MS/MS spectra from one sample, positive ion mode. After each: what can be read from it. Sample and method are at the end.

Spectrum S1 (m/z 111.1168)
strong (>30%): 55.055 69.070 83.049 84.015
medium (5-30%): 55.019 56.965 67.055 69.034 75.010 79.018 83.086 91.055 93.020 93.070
Ion formula probably C8H15+. Some main peaks are unassigned, so the spectrum may be mixed. Retention 123 s.

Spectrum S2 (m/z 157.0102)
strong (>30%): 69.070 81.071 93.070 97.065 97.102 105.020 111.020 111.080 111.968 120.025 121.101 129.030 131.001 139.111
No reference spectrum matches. No formula scored well. Retention 123 s.

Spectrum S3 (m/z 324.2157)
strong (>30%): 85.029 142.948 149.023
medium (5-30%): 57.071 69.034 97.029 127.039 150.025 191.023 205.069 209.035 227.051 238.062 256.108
Ion formula C18H30NO4+; adduct and structure open. Class: Benzene and substituted derivatives. This scan alone may not settle the call. Retention 123 s.
Peak formulas, by exact mass: m/z 57.071 C4H9+; m/z 69.034 C4H5O+; m/z 85.029 C4H5O2+; m/z 97.029 C5H5O2+; m/z 127.039 C6H7O3+; m/z 149.023 C8H5O3+

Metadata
Organisms in the study include: Bacteria, Fungi
MS platform: Q Exactive Plus
This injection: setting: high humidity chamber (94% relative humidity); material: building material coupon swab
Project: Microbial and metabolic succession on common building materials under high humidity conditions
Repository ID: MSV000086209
